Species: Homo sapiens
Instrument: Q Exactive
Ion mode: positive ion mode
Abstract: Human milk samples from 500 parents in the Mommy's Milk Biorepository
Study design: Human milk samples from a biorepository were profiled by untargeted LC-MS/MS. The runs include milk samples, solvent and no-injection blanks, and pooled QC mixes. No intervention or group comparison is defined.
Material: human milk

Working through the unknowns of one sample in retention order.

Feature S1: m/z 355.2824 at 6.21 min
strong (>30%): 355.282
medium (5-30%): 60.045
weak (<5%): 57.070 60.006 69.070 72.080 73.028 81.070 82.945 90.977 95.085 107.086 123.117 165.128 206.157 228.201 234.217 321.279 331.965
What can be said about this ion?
Best ion formula, uncertain: C19H40NaO4+. Another ion of the same compound would help confirm this.

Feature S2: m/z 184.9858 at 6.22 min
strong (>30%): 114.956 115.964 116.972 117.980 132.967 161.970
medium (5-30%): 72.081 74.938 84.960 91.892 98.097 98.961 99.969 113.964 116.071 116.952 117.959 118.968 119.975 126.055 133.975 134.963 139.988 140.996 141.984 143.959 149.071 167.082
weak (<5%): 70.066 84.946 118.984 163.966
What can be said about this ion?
Reads as inorganic or metal-containing ion. (p = 0.80)

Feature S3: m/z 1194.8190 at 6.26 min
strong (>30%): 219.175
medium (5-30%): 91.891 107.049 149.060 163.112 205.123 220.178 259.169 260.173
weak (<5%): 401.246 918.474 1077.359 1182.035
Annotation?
Tentatively Antioxidant 1010, CC(C)(C)c1cc(CCC(=O)OCC(COC(=O)CCc2cc(C(C)(C)C)c(O)c(C(C)(C)C)c2)(COC(=O)CCc2cc(C(C)(C)C)c(O)c(C(C)(C)C)c2)COC(=O)CCc2cc(C(C)(C)C)c(O)c(C(C)(C)C)c2)cc(C(C)(C)C)c1O (C73H108O12, [M+NH4]+). (p = 0.70).
Ranked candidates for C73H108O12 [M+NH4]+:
Antioxidant 1010, CC(C)(C)c1cc(CCC(=O)OCC(COC(=O)CCc2cc(C(C)(C)C)c(O)c(C(C)(C)C)c2)(COC(=O)CCc2cc(C(C)(C)C)c(O)c(C(C)(C)C)c2)COC(=O)CCc2cc(C(C)(C)C)c(O)c(C(C)(C)C)c2)cc(C(C)(C)C)c1O 70%
not listed 30%
Annotated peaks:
m/z 259.169 C17H23O2+
m/z 219.175 C15H23O+
m/z 205.123 C13H17O2+
m/z 163.112 C11H15O+
m/z 149.060 C9H9O2+
m/z 107.049 C7H7O+

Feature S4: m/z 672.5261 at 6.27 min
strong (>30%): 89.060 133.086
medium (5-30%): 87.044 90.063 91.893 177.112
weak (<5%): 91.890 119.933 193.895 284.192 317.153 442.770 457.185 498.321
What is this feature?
Tentatively CCCCCCCCCCCCCCOCCOCCOCCOCCOCCOCCOCCOCCOCCOCCO or a related isomer (C34H70O11, [M+NH4]+). (p = 0.51).
Ranked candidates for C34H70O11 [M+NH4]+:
CCCCCCCCCCCCCCOCCOCCOCCOCCOCCOCCOCCOCCOCCOCCO 51%
not listed 49%
Annotated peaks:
m/z 177.112 C8H17O4+
m/z 133.086 C6H13O3+
m/z 89.060 C4H9O2+
m/z 87.044 C4H7O2+

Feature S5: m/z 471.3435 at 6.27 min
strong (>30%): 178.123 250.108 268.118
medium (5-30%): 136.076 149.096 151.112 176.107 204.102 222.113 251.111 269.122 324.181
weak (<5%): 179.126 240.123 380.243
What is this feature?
Fragments with one fitting formula: 151.112 C10H15O+, 149.096 C10H13O+, 136.076 C8H10NO+. Candidate ion formulas, none certain: C25H47N2O6+ (score 0.22, explains 65%).

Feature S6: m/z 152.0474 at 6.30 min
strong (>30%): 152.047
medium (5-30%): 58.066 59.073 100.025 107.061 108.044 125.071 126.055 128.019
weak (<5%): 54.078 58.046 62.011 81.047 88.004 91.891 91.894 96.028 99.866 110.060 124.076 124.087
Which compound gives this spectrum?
Ion formula C6H11KNO+; adduct and structure open. Another ion of the same compound would help confirm this.

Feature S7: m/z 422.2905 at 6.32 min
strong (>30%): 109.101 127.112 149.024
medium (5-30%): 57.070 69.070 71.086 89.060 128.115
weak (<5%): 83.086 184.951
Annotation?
Ion C24H40NO5+, likely [M+NH4]+ of C24H36O5; structure open. (p = 0.71).
Ranked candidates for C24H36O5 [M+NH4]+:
CCCCC(CC)COC(=O)c1ccccc1C(=O)OCC(CC)CCC(C)=O (in silico) 11%
not listed 89%
Annotated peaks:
m/z 149.024 C8H5O3+
m/z 127.112 C8H15O+
m/z 109.101 C8H13+
m/z 83.086 C6H11+
m/z 71.086 C5H11+
m/z 69.070 C5H9+
m/z 57.070 C4H9+

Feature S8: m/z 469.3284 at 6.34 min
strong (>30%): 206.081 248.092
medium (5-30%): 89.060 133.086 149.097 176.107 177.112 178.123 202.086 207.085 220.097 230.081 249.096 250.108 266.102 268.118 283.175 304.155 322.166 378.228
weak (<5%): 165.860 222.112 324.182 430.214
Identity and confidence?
Ion C25H45N2O6+, likely [M+NH4]+ of C25H41NO6; structure open. This scan alone may not settle the call. (p = 0.77).
Annotated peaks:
m/z 324.182 C17H26NO5+
m/z 268.118 C13H18NO5+
m/z 250.108 C13H16NO4+
m/z 248.092 C13H14NO4+
m/z 230.081 C13H12NO3+
m/z 222.112 C12H16NO3+
m/z 220.097 C12H14NO3+
m/z 206.081 C11H12NO3+
m/z 202.086 C12H12NO2+
m/z 178.123 C11H16NO+
m/z 176.107 C11H14NO+
m/z 149.097 C10H13O+

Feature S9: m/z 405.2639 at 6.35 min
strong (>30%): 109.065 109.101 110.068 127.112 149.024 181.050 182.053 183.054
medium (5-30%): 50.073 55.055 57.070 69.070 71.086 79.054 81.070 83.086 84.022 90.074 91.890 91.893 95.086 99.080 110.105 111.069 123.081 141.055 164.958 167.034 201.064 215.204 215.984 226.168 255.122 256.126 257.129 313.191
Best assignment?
Best ion formula, uncertain: C24H37O5+. (p = 0.59).
Ranked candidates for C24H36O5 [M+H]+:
2-O-octanoyl 1-O-octyl benzene-1,2-dicarboxylate, CCCCCCCCOC(=O)c1ccccc1C(=O)OC(=O)CCCCCCC 15%
not listed 85%
Annotated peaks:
m/z 181.050 C9H9O4+
m/z 167.034 C8H7O4+
m/z 149.024 C8H5O3+
m/z 141.055 C7H9O3+
m/z 127.112 C8H15O+
m/z 123.081 C8H11O+
m/z 109.101 C8H13+
m/z 109.065 C7H9O+
m/z 99.080 C6H11O+
m/z 95.086 C7H11+
m/z 83.086 C6H11+
m/z 81.070 C6H9+
m/z 79.054 C6H7+
m/z 71.086 C5H11+
m/z 69.070 C5H9+
m/z 57.070 C4H9+
m/z 55.055 C4H7+

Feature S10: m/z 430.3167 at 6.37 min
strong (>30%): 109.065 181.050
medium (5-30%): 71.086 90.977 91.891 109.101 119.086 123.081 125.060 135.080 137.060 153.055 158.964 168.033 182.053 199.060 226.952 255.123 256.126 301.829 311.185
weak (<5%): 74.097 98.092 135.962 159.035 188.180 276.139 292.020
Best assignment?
Fragments with one fitting formula: 153.055 C8H9O3+, 135.080 C9H11O+, 125.060 C7H9O2+, 123.081 C8H11O+, 119.086 C9H11+, 109.101 C8H13+, 109.065 C7H9O+, 71.086 C5H11+.

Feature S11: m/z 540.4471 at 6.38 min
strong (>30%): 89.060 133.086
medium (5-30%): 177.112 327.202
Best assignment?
Tentatively CCCCCCCCCCCCCCOCCOCCOCCOCCOCCOCCOCCO or a related isomer (C28H58O8, [M+NH4]+). Class: Organooxygen compounds. (p = 0.60).
Ranked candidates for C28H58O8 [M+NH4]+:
CCCCCCCCCCCCCCOCCOCCOCCOCCOCCOCCOCCO 60%
not listed 40%
Annotated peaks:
m/z 327.202 C14H31O8+

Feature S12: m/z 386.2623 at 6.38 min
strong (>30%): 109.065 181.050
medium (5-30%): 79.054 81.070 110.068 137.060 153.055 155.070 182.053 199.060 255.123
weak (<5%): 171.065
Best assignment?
Ion C21H37O6+, likely [M+H]+ of C21H36O6; structure open. What was isolated is the M+1 isotope of that ion. (p = 0.87)

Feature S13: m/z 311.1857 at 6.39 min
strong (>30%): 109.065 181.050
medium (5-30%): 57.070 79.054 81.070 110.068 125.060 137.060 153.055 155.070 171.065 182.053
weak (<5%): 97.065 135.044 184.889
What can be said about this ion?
Ion C17H27O5+, likely [M+H]+ of C17H26O5; structure open. (p = 0.89).
Ranked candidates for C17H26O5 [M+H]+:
CC(C)COC(=O)C1=C(C(=O)OCC(C)C)C2(C)CCC1O2 11%
dibutyl 3-oxatricyclo[3.2.1.02,4]octane-6,7-dicarboxylate, CCCCOC(=O)C1C2CC(C3OC23)C1C(=O)OCCCC 5%
not listed 84%
Annotated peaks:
m/z 181.050 C9H9O4+
m/z 171.065 C8H11O4+
m/z 155.070 C8H11O3+
m/z 153.055 C8H9O3+
m/z 137.060 C8H9O2+
m/z 135.044 C8H7O2+
m/z 125.060 C7H9O2+
m/z 109.065 C7H9O+
m/z 97.065 C6H9O+
m/z 81.070 C6H9+
m/z 79.054 C6H7+
m/z 57.070 C4H9+

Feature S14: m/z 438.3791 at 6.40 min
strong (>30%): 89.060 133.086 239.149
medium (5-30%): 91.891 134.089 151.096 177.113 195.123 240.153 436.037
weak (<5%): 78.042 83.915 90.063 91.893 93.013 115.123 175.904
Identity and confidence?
Ion C23H52NO6+, likely [M+NH4]+ of C23H48O6; structure open. Class: Organooxygen compounds. (p = 0.89).
Ranked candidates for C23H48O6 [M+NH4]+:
2-[2-[2-[2-(2-tridecoxyethoxy)ethoxy]ethoxy]ethoxy]ethanol, CCCCCCCCCCCCCOCCOCCOCCOCCOCCO 13%
CCCCCCCCCCCC(C)OCCOCCOCCOCCOCCO (in silico) 8%
CCCCCCCC(CCCCC)OCCOCCOCCOCCOCCO 3%
not listed 76%
Annotated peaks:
m/z 239.149 C10H23O6+
m/z 195.123 C8H19O5+
m/z 151.096 C6H15O4+

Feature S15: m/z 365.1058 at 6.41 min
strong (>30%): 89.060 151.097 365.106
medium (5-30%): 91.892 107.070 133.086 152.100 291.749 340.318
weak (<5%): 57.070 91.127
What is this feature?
Candidate ion formulas, none certain: C12H22NaO11+ (score 0.59, explains 58%); C18H21O6S+ (score 0.29, explains 58%). If right, neutral C12H22O11, [M+Na]+. Assuming C12H22NaO11+: peaks explained: 151.097 C6H15O4+, 133.086 C6H13O3+, 107.070 C4H11O3+, 89.060 C4H9O2+, 57.070 C4H9+.
